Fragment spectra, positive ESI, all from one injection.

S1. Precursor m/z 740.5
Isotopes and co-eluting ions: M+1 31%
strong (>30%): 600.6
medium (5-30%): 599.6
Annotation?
Best ion formula, uncertain: C41H75NO8P+. This scan alone may not settle the call. Eluted at 73.2 min. Energy setting: 35.

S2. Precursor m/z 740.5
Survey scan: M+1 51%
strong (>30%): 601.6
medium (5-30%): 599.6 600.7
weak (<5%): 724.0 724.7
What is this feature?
Best ion formula, uncertain: C39H76NNaO8P+. This ion alone may not settle the call. Eluted at 72.9 min. Energy setting: 35.

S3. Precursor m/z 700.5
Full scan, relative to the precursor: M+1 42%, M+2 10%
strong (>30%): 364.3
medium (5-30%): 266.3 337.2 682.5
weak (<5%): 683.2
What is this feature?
Best ion formula, uncertain: C39H75NO7P+. This scan alone may not settle the call. Eluted at 73.7 min. Energy setting: 35.

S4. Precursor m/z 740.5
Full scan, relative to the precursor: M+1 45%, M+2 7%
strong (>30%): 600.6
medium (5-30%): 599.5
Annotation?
Best ion formula, uncertain: C41H75NO8P+. This scan alone may not settle the call. Confidence 0.70. Eluted at 74.5 min. Energy setting: 35.

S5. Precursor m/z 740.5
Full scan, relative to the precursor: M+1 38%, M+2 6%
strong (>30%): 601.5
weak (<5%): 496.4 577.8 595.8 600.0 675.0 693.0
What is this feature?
Best ion formula, uncertain: C41H75NO8P+. This scan alone may not settle the call. Confidence 0.70. Eluted at 74.6 min. Energy setting: 35.

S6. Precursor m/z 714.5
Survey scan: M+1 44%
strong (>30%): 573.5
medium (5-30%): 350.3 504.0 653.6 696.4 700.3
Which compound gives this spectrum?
Tentatively the lipid PE 32:0 (C37H74NO8P, [M+Na]+). This ion alone may not settle the call. Confidence 0.66. Eluted at 73.5 min. Energy setting: 35.

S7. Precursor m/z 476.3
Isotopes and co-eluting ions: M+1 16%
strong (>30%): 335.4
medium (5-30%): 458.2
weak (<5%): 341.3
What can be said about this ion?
Best ion formula, uncertain: C23H43NO7P+. This scan alone may not settle the call. Eluted at 74.2 min. Energy setting: 35.

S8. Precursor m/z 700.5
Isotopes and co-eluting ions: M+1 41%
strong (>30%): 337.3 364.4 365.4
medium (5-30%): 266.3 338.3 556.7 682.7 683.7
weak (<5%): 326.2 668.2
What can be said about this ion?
Best ion formula, uncertain: C39H75NO7P+. This scan alone may not settle the call. Eluted at 73.5 min. Energy setting: 35.

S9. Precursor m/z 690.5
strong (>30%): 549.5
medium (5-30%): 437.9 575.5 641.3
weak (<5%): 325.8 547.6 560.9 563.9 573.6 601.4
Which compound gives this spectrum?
Reads as inorganic or metal-containing ion. Confidence 0.65. Eluted at 73.3 min. Energy setting: 35.

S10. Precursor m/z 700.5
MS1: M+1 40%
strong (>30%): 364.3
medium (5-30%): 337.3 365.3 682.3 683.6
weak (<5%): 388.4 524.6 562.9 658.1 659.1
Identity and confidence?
Best ion formula, uncertain: C39H75NO7P+. This ion alone may not settle the call. Eluted at 74.7 min. Energy setting: 35.

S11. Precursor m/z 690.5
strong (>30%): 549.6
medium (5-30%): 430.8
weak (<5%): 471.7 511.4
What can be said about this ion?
Reads as inorganic or metal-containing ion. Confidence 0.65. The spectrum may be mixed. Eluted at 74.1 min. Energy setting: 35.

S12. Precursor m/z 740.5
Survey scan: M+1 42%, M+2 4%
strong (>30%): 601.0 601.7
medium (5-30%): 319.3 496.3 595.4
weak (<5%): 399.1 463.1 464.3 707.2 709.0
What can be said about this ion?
Best ion formula, uncertain: C41H75NO8P+. This scan alone may not settle the call. Eluted at 74.6 min. Energy setting: 35.

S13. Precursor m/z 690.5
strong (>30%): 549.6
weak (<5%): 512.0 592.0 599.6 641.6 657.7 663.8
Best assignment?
Reads as inorganic or metal-containing ion. Confidence 0.65. The spectrum may be mixed. Eluted at 74.1 min. Energy setting: 35.

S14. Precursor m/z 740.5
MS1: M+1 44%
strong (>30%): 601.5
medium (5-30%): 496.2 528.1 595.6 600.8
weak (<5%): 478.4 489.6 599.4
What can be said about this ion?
Tentatively the lipid PE 34:1 (C39H76NO8P, [M+Na]+). This ion alone may not settle the call. Confidence 0.53. Eluted at 72.9 min. Energy setting: 35.

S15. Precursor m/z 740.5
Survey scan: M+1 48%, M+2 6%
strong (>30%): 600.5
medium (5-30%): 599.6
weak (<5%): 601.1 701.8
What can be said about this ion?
Best ion formula, uncertain: C41H75NO8P+. Confidence 0.72. Eluted at 74.4 min. Energy setting: 35.

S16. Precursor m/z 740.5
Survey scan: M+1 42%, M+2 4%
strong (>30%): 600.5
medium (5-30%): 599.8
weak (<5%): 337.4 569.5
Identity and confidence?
Best ion formula, uncertain: C41H75NO8P+. This scan alone may not settle the call. Eluted at 74.5 min. Energy setting: 35.

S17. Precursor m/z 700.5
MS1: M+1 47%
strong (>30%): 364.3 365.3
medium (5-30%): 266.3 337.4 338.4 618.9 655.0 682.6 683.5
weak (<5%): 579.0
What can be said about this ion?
Tentatively the lipid PE 34:1 (C39H76NO8P, [M+H-H2O]+). This scan alone may not settle the call. Confidence 0.66. Eluted at 73.4 min. Energy setting: 35.

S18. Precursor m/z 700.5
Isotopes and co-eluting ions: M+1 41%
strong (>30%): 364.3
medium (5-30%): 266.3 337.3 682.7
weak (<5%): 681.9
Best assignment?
Best ion formula, uncertain: C39H75NO7P+. Confidence 0.52. Eluted at 74.0 min. Energy setting: 35.

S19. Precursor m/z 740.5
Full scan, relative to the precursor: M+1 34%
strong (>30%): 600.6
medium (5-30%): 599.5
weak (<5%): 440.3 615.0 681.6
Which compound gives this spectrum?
Best ion formula, uncertain: C41H75NO8P+. This scan alone may not settle the call. Eluted at 73.2 min. Energy setting: 35.

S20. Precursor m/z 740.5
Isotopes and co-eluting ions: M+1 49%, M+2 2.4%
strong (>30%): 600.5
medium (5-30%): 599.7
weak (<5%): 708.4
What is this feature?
Tentatively the lipid PE 34:1 (C39H76NO8P, [M+Na]+). This ion alone may not settle the call. Confidence 0.66. Eluted at 72.8 min. Energy setting: 35.

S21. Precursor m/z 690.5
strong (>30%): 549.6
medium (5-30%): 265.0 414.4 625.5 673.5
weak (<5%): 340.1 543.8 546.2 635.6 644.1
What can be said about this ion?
Reads as inorganic or metal-containing ion. Confidence 0.65. The spectrum may be mixed. Eluted at 73.7 min. Energy setting: 35.

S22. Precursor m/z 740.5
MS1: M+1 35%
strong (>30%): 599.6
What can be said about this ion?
Best ion formula, uncertain: C41H75NO8P+. This scan alone may not settle the call. Eluted at 73.3 min. Energy setting: 35.

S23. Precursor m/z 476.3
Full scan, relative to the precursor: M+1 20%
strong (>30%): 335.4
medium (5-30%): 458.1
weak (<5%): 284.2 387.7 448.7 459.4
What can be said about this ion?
Best ion formula, uncertain: C23H43NO7P+. This scan alone may not settle the call. Eluted at 74.2 min. Energy setting: 35.

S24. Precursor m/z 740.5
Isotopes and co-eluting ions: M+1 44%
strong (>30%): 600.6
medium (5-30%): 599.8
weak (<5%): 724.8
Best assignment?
Best ion formula, uncertain: C41H75NO8P+. This scan alone may not settle the call. Eluted at 73.3 min. Energy setting: 35.

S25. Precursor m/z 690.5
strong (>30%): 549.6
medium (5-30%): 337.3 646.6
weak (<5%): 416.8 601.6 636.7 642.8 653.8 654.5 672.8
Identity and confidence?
Reads as inorganic or metal-containing ion. Confidence 0.65. The spectrum may be mixed. Eluted at 73.5 min. Energy setting: 35.

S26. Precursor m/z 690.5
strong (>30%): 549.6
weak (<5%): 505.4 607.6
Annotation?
Reads as inorganic or metal-containing ion. Confidence 0.65. The spectrum may be mixed. Eluted at 74.3 min. Energy setting: 35.

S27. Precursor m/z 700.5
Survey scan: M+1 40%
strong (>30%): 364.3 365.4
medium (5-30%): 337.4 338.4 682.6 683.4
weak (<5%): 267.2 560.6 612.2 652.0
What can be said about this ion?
Tentatively the lipid PE 34:1 (C39H76NO8P, [M+H-H2O]+). This scan alone may not settle the call. Confidence 0.66. Eluted at 73.5 min. Energy setting: 35.

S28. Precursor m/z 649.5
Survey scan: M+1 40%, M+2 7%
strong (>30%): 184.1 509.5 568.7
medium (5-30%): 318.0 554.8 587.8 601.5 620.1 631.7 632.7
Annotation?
Best ion formula, uncertain: C35H74N2O6P+. Eluted at 74.2 min. Energy setting: 35.

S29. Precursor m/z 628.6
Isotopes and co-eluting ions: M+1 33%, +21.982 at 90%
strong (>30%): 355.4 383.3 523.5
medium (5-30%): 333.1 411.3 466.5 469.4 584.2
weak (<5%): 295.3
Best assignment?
Best ion formula, uncertain: C37H74NO6+. Eluted at 73.8 min. Energy setting: 35.

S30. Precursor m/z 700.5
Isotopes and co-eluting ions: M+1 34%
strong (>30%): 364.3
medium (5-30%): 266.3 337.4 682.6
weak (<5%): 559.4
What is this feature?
Tentatively the lipid PE 34:1 (C39H76NO8P, [M+H-H2O]+). Confidence 0.70. Eluted at 73.6 min. Energy setting: 35.

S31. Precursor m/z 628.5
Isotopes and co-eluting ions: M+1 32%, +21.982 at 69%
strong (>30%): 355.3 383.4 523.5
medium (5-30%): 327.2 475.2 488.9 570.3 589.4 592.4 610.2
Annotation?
Best ion formula, uncertain: C37H74NO6+. This scan alone may not settle the call. Eluted at 73.8 min. Energy setting: 35.

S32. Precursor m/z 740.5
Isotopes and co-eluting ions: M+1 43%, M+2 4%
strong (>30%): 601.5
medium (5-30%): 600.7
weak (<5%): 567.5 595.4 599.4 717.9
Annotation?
Best ion formula, uncertain: C41H75NO8P+. This scan alone may not settle the call. Eluted at 74.5 min. Energy setting: 35.

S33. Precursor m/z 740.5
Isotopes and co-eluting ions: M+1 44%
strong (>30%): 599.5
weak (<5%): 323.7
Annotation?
Best ion formula, uncertain: C41H75NO8P+. This scan alone may not settle the call. Eluted at 73.2 min. Energy setting: 35.

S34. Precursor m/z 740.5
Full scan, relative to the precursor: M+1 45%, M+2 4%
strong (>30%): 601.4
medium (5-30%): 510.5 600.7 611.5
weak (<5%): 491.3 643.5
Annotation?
Best ion formula, uncertain: C41H75NO8P+. This scan alone may not settle the call. Eluted at 73.3 min. Energy setting: 35.

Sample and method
Listed for the study as a whole: food metagenome, blank sample
Instrument: LTQ-FT (Thermo Fisher Scientific)
Sample: food: Cheeses (processed); organism: food metagenome
Title: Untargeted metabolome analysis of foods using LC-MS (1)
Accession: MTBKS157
